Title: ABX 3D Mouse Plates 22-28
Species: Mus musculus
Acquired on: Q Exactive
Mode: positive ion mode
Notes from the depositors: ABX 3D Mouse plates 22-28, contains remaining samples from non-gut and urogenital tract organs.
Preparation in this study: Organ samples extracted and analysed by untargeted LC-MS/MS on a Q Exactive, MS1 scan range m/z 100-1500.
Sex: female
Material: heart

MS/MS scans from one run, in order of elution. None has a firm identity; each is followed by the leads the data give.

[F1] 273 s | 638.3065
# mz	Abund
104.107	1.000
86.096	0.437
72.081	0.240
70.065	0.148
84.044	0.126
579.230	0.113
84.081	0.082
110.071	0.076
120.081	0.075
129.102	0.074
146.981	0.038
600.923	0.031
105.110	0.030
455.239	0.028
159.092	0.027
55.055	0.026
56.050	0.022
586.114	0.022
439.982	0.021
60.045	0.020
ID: Fragments with one fitting formula: 104.107 C5H14NO+, 86.096 C5H12N+, 72.081 C4H10N+. Commonly read as 104.107 (choline), 86.096 (leucine or isoleucine immonium), though other structures fit.

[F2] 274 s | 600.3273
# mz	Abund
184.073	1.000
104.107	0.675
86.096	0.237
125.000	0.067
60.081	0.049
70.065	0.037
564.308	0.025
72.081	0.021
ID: Likely formula C30H50NO9P ([M+H]+, ion C30H51NO9P+). Likely class: Glycerophospholipids.

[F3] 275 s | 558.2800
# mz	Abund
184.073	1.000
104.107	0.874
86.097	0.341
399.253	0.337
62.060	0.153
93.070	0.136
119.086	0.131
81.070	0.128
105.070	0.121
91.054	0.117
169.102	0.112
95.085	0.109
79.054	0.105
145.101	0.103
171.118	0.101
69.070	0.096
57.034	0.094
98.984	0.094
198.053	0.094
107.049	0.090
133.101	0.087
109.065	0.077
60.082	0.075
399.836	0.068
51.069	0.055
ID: Candidate ion formulas, none certain: C27H45NO9P+ 0.28. Fragments with one fitting formula: 104.107 C5H14NO+, 86.097 C5H12N+, 62.060 C2H8NO+. Commonly read as 104.107 (choline), though other structures fit.

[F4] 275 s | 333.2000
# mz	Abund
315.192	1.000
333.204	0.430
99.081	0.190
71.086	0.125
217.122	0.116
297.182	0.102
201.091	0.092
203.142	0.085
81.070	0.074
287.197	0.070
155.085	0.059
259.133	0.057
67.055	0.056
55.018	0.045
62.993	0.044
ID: Candidate ion formulas, none certain: C15H29N2O6+ 0.86. Top candidate: [M+H]+ of C15H28N2O6. Fragments with one fitting formula: 99.081 C6H11O+, 81.070 C6H9+, 71.086 C5H11+.

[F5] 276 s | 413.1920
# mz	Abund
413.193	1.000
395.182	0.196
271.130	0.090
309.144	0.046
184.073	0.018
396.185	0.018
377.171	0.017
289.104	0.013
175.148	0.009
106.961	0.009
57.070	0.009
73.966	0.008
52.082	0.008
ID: Tentative composition C22H30NaO6+.

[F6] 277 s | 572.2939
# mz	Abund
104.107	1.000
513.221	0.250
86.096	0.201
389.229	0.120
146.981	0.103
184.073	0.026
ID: Tentative composition C26H48NNaO9P+.

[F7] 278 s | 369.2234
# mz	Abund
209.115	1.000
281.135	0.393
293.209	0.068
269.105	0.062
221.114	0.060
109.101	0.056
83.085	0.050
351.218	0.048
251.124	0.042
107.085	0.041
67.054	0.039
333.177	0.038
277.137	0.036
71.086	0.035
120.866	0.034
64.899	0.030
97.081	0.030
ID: Candidate ion formulas, none certain: C18H34NaO6+ 0.20. Fragments with one fitting formula: 109.101 C8H13+, 83.085 C6H11+.

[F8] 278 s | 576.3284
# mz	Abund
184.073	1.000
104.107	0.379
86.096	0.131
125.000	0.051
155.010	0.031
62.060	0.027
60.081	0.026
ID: Likely formula C28H50NO9P ([M+H]+, ion C28H51NO9P+).

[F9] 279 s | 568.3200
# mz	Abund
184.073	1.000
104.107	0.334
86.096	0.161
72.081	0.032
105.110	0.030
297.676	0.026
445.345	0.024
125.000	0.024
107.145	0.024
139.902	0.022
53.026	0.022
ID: A weak lead: PC 18:1;O2, C26H50NO10P, [M+H]+.

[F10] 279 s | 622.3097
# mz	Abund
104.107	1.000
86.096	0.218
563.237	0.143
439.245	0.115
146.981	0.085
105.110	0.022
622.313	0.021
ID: A weak lead: PC 22:5;O, C30H50NO9P, [M+Na]+.

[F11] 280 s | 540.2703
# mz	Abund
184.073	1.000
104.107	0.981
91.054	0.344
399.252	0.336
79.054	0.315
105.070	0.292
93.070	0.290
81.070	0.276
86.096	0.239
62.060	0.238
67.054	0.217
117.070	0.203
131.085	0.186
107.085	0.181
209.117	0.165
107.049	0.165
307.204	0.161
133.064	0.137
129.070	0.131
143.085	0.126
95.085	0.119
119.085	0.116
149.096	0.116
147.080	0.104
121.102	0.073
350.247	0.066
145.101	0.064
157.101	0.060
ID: Candidate ion formulas, none certain: C27H43NO8P+ 0.80; C29H38N3O7+ 0.08. Top candidate: [M+H]+ of C27H42NO8P. Neutral losses: C2H8NO4P to 399.252. Fragments with one fitting formula: 104.107 C5H14NO+, 91.054 C7H7+, 79.054 C6H7+. Commonly read as 104.107 (choline), 91.054 (benzyl or tropylium), though other structures fit.

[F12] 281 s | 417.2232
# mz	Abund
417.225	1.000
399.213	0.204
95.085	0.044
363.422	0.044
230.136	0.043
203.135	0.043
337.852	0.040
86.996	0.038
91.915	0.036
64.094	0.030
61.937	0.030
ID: Tentative composition C22H34NaO6+.

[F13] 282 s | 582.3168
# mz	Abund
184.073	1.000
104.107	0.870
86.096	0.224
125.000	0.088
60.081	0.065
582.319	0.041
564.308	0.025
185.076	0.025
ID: Tentative composition C30H49NO8P+. Likely class: Glycerophospholipids.

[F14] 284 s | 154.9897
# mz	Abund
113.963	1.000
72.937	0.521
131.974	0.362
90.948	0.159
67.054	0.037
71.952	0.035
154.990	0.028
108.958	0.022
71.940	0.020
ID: Likely inorganic or metal-containing ion.

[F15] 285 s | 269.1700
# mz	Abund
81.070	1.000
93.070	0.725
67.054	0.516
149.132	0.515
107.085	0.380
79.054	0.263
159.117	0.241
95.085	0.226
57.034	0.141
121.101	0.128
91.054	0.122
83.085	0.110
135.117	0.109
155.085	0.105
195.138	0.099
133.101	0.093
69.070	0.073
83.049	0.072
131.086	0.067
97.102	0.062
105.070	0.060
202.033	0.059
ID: Candidate ion formulas, none certain: C19H22F+ 0.11. Fragments with one fitting formula: 93.070 C7H9+, 81.070 C6H9+, 67.054 C5H7+.

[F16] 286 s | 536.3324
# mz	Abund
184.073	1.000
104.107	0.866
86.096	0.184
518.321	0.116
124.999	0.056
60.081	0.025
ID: A weak lead: LPC 18:2;O, C26H50NO8P, [M+H]+.

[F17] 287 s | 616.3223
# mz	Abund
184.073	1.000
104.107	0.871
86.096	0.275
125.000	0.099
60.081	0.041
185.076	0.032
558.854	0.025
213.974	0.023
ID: A weak lead: LPC 22:6;O3, C30H50NO10P, [M+H]+.

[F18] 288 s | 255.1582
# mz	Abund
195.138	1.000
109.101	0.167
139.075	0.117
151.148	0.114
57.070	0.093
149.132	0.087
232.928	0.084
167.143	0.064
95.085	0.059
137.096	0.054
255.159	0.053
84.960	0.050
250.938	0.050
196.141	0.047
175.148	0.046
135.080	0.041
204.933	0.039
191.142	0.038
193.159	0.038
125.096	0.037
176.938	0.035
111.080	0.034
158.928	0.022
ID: Likely formula C14H22O4 ([M+H]+, ion C14H23O4+).

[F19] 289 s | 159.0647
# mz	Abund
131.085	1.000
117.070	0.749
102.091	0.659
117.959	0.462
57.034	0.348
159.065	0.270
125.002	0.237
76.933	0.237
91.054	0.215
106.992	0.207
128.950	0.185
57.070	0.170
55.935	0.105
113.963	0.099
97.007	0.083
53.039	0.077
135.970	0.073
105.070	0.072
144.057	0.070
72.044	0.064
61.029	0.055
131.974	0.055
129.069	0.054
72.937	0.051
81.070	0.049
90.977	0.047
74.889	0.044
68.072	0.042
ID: Tentative composition C7H11O4+. This scan alone may not settle the call.
